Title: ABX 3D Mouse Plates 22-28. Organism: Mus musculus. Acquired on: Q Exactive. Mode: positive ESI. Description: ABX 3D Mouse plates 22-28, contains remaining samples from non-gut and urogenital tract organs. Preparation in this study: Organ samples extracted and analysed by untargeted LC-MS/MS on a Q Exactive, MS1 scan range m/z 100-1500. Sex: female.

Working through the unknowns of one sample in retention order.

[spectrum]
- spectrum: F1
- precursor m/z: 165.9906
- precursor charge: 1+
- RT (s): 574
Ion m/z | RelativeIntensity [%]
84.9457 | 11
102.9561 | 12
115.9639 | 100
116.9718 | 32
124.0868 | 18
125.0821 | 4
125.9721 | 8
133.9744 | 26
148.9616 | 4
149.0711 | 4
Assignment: Likely inorganic or metal-containing ion.

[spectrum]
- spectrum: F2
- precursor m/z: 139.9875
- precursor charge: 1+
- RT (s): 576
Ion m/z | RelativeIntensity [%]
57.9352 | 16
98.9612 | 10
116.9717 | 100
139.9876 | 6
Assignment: Likely inorganic or metal-containing ion.

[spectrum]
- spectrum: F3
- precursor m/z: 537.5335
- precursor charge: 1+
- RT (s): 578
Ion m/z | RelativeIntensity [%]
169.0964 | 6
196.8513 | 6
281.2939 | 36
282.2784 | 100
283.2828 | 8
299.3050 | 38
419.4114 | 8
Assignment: [M+H]+ of C34H68N2O2; a weak lead is N-[2-(hexadecanoylamino)ethyl]hexadecanamide, CCCCCCCCCCCCCCCC(=O)NCCNC(=O)CCCCCCCCCCCCCCC or something close to it. Class: Fatty Acyls.
Ranked candidates for C34H68N2O2 [M+H]+: N-[2-(hexadecanoylamino)ethyl]hexadecanamide, CCCCCCCCCCCCCCCC(=O)NCCNC(=O)CCCCCCCCCCCCCCC (67%); something else (33%)
Peaks: 299.3050 = C18H39N2O+; 282.2784 = C18H36NO+; 281.2939 = C18H37N2+

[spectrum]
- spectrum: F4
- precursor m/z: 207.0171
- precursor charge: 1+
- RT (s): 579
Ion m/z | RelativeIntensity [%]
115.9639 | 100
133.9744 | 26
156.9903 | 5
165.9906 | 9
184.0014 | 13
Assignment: Likely inorganic or metal-containing ion. This scan alone may not settle the call.

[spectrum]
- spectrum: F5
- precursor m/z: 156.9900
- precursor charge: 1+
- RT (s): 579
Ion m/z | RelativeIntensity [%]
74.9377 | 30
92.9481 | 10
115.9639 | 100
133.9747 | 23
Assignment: Likely inorganic or metal-containing ion.

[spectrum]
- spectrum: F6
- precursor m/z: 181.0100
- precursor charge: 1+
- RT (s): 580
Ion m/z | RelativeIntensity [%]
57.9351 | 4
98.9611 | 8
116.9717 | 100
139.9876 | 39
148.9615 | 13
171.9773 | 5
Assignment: Likely inorganic or metal-containing ion.

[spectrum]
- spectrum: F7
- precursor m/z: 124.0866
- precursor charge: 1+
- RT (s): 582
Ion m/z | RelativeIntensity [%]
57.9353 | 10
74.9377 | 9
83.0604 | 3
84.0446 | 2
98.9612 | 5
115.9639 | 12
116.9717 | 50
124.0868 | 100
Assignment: Likely inorganic or metal-containing ion.

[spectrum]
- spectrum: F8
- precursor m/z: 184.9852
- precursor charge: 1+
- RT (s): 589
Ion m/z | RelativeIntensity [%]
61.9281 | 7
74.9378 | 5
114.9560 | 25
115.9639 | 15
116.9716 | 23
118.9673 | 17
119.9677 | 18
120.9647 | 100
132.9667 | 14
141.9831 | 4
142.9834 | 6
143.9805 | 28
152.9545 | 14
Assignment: Likely inorganic or metal-containing ion.

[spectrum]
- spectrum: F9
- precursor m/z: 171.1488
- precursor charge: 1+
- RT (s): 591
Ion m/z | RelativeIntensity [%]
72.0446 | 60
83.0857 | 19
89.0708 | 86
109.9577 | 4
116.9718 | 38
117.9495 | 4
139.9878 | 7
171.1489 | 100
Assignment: [M+H]+ of C9H18N2O; best candidate, uncertain: 3-Cyclohexyl-1,1-dimethylurea, CN(C)C(=O)NC1CCCCC1.
Ranked candidates for C9H18N2O [M+H]+: 3-Cyclohexyl-1,1-dimethylurea, CN(C)C(=O)NC1CCCCC1 (57%); something else (43%)
Peaks: 171.1489 = C9H19N2O+ (precursor); 89.0708 = C3H9N2O+ (loss of C6H10); 83.0857 = C6H11+ (loss of C3H8N2O); 72.0446 = C3H6NO+ (loss of C6H13N)

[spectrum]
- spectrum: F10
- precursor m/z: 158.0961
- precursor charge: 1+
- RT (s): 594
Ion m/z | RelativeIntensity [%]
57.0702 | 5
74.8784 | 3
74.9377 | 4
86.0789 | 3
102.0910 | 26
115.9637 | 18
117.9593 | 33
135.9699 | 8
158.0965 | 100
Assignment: Likely inorganic or metal-containing ion.

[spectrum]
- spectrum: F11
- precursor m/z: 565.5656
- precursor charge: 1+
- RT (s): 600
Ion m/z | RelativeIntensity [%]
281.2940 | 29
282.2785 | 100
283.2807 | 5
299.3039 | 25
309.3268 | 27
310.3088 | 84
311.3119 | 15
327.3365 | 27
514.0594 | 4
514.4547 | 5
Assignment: [M+H]+ of C36H72N2O2; probably N-[2-(hexadecanoylamino)ethyl]octadecanamide, CCCCCCCCCCCCCCCCCC(=O)NCCNC(=O)CCCCCCCCCCCCCCC or a near isomer. Class: Fatty Acyls.
Ranked candidates for C36H72N2O2 [M+H]+: N-[2-(hexadecanoylamino)ethyl]octadecanamide, CCCCCCCCCCCCCCCCCC(=O)NCCNC(=O)CCCCCCCCCCCCCCC (73%); something else (27%)
Peaks: 327.3365 = C20H43N2O+; 310.3088 = C20H40NO+; 309.3268 = C20H41N2+; 282.2785 = C18H36NO+; 281.2940 = C18H37N2+

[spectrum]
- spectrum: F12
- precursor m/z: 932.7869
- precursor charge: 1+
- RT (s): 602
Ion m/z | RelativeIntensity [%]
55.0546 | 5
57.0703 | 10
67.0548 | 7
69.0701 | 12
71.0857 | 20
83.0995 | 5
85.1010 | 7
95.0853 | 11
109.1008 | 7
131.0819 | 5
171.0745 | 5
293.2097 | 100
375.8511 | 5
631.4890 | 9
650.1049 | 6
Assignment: Best ion formula, uncertain: C57H106NO8+.
Peaks: 293.2097 = C18H29O3+; 109.1008 = C8H13+; 95.0853 = C7H11+; 85.1010 = C6H13+; 71.0857 = C5H11+; 69.0701 = C5H9+; 67.0548 = C5H7+; 57.0703 = C4H9+; 55.0546 = C4H7+

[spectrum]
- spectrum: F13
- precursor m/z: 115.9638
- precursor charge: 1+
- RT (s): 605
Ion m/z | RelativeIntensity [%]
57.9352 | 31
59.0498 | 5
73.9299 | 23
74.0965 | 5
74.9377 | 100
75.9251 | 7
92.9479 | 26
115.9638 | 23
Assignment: Likely inorganic or metal-containing ion.

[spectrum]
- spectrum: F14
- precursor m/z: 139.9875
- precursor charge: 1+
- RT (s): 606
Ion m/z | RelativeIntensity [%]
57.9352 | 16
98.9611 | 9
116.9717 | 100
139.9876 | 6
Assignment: Likely inorganic or metal-containing ion.

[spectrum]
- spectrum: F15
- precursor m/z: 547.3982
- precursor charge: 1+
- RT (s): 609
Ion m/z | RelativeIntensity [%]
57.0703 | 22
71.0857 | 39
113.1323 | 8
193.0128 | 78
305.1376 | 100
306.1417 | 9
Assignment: C33H55O6+; most likely C33H54O6 as [M+H]+. No structure assigned. Class: Benzene and substituted derivatives.
Ranked candidates for C33H54O6 [M+H]+: Tris(2-ethylhexyl)trimellitate, CCCCC(CC)COC(=O)c1ccc(C(=O)OCC(CC)CCCC)c(C(=O)OCC(CC)CCCC)c1 (30%); tris(6-methylheptyl) benzene-1,2,4-tricarboxylate, CC(C)CCCCCOC(=O)c1ccc(C(=O)OCCCCCC(C)C)c(C(=O)OCCCCCC(C)C)c1 (12%); trioctyl benzene-1,2,4-tricarboxylate, CCCCCCCCOC(=O)c1ccc(C(=O)OCCCCCCCC)c(C(=O)OCCCCCCCC)c1 (11%); tris(2-ethylhexyl) benzene-1,2,3-tricarboxylate, CCCCC(CC)COC(=O)c1cccc(C(=O)OCC(CC)CCCC)c1C(=O)OCC(CC)CCCC (4%); tris(6-methylheptyl) benzene-1,2,3-tricarboxylate, CC(C)CCCCCOC(=O)c1cccc(C(=O)OCCCCCC(C)C)c1C(=O)OCCCCCC(C)C (4%); something else (39%)
Peaks: 305.1376 = C17H21O5+; 193.0128 = C9H5O5+; 113.1323 = C8H17+; 71.0857 = C5H11+; 57.0703 = C4H9+

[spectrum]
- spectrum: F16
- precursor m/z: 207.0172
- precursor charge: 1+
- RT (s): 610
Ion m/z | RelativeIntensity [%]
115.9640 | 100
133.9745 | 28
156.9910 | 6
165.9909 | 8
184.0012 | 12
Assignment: Likely inorganic or metal-containing ion. This scan alone may not settle the call.
